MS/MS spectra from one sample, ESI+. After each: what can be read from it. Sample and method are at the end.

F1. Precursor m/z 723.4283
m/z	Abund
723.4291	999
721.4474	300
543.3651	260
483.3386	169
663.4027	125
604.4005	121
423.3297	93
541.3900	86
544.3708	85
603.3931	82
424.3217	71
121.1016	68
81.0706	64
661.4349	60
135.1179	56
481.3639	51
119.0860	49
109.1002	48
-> Ion formula probably C39H63O12+. This scan alone may not settle the call. Eluted at 5.8 min.

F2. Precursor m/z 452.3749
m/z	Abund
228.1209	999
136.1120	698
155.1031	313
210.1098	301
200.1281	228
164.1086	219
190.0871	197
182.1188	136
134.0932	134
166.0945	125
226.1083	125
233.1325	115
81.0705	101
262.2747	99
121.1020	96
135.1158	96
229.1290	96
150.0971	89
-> Ion formula probably C27H50NO4+. This scan alone may not settle the call. Eluted at 7.1 min.

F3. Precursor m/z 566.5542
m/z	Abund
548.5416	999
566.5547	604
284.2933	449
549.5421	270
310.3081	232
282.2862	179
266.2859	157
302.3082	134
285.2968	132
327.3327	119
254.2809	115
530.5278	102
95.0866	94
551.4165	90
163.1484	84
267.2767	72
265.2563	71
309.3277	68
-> Neutral losses: H2O to 548.5416. Fragments with one fitting formula: 163.1484 C12H19+. Eluted at 9.2 min.

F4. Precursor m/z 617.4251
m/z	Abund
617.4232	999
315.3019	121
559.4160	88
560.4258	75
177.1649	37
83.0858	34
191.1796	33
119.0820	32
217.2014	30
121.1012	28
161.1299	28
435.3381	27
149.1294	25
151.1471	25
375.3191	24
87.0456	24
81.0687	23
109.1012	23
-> Fragments with one fitting formula: 151.1471 C11H19+, 121.1012 C9H13+, 109.1012 C8H13+, 83.0858 C6H11+. Eluted at 5.7 min.

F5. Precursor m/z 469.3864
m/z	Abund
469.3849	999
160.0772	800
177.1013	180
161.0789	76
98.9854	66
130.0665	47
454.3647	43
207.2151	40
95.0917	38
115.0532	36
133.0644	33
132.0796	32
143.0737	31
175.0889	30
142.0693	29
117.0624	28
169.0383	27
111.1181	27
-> Ion formula C26H54NaO5+; adduct and structure open. Another ion of the same compound would help confirm this. Eluted at 7.2 min.

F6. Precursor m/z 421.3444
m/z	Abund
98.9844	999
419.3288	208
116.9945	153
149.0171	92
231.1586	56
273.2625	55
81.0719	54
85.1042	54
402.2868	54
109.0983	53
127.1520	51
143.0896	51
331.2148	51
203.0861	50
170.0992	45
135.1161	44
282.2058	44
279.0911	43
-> Ion formula probably C23H50O4P+. (p = 0.59). Eluted at 7.5 min.
Fragment ions: 98.9844: H4O4P+ | 135.1161: C10H15+
Candidates for C23H49O4P [M+H]+, with the chance of each: tricosyl dihydrogen phosphate, CCCCCCCCCCCCCCCCCCCCCCCOP(=O)(O)O: 15% | bis(2-ethylhexyl) 2-methylhexyl phosphate, CCCCC(C)COP(=O)(OCC(CC)CCCC)OCC(CC)CCCC: 3% | something else: 82%

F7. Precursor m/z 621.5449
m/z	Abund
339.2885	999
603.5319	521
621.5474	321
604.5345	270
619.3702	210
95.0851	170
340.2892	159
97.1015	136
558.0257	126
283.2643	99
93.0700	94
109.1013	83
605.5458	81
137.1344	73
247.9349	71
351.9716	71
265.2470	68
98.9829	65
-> Ion C39H73O5+, likely [M+H]+ of C39H72O5; structure open. (p = 0.95). Eluted at 8.9 min.
Fragment ions: 93.0700: C7H9+ | 95.0851: C7H11+ | 97.1015: C7H13+ | 109.1013: C8H13+ | 339.2885: C21H39O3+ | 603.5319: C39H71O4+ (H2O lost) | 621.5474: C39H73O5+ precursor

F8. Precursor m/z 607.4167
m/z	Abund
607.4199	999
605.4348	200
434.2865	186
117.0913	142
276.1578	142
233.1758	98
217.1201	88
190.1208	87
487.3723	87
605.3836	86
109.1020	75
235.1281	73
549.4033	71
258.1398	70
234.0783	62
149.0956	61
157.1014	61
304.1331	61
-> Fragments with one fitting formula: 157.1014 C12H13+, 117.0913 C6H13O2+. Eluted at 7.1 min.

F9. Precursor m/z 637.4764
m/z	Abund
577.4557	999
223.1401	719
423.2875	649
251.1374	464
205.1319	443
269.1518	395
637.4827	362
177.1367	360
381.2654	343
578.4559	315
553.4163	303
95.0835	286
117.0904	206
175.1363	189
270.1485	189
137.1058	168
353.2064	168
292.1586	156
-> Neutral losses: C2H4O2 to 577.4557. Eluted at 7.1 min.

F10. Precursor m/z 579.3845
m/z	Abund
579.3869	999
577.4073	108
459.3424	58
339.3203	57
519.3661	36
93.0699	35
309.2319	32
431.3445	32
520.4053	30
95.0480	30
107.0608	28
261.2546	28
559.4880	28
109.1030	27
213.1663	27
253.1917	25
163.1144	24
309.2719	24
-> Fragments with one fitting formula: 93.0699 C7H9+. Eluted at 6.6 min.

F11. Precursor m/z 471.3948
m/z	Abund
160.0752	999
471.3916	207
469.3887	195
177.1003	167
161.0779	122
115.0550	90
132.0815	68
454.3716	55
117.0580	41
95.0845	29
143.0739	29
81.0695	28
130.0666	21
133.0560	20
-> [M+H]+ of C30H50N2O2; a weak lead is N-arachinoyl-5-hydroxytryptamide, CCCCCCCCCCCCCCCCCCCC(=O)NCCc1c[nH]c2ccc(O)cc12 or something close to it. (p = 0.57). Eluted at 7.3 min.
Fragment ions: 160.0752: C10H10NO+ | 471.3916: C30H51N2O2+ precursor
Candidates for C30H50N2O2 [M+H]+, with the chance of each: N-arachinoyl-5-hydroxytryptamide, CCCCCCCCCCCCCCCCCCCC(=O)NCCc1c[nH]c2ccc(O)cc12: 57% | something else: 43%

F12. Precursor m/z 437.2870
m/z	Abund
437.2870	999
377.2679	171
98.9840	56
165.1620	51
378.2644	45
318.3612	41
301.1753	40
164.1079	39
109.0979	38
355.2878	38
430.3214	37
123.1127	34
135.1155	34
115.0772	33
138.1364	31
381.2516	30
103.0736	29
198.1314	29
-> Ion formula probably C23H42NaO6+. Eluted at 5.9 min.

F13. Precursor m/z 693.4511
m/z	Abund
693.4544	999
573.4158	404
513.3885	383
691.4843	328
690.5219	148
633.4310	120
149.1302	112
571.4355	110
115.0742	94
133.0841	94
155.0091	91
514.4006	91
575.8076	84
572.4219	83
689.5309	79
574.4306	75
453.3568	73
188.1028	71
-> Neutral losses: C2H4O2 to 633.4310, C6H12O6 to 513.3885. Eluted at 6.7 min.

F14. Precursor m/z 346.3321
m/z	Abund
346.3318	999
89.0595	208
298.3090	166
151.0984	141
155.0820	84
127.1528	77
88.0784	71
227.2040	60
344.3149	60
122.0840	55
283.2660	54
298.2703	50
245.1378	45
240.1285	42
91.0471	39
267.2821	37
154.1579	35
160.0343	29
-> Ion formula probably C20H44NO3+. Eluted at 5.7 min.

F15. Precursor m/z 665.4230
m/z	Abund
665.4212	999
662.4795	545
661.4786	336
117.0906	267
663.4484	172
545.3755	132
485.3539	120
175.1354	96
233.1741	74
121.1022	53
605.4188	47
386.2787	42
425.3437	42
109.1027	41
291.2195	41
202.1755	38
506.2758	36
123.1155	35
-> Ion formula probably C37H61O10+. This scan alone may not settle the call. Much of the strong signal is not assigned to this ion. Eluted at 6.4 min.

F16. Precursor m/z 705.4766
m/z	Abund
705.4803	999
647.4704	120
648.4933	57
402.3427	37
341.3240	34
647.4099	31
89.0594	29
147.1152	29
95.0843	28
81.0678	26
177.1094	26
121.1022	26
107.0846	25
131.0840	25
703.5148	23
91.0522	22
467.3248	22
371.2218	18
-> Fragments with one fitting formula: 107.0846 C8H11+, 89.0594 C4H9O2+. Often a marker: 89.0594 (polyethylene glycol unit); isomers are possible. Eluted at 5.6 min.

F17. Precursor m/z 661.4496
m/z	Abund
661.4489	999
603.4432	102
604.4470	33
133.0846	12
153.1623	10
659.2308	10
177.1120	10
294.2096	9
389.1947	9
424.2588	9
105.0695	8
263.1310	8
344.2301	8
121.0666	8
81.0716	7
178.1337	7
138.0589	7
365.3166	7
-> Fragments with one fitting formula: 105.0695 C8H9+. Eluted at 5.7 min.

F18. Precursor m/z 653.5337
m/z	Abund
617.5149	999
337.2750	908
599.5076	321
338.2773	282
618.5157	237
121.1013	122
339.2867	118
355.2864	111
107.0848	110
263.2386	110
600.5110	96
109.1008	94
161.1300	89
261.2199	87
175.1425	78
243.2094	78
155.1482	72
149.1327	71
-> Ion formula probably C39H73O7+. This scan alone may not settle the call. Eluted at 6.9 min.

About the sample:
Organism: Homo sapiens
Acquired on: maXis
Method: RP C18 LC-MS/MS positive, maXis qTOF
Extract: 90% ethanol
Material: feces (swab extract)
Dataset: AMG 500 antibiotics 09222016
Tags: Fecal, American Gut, antibiotic
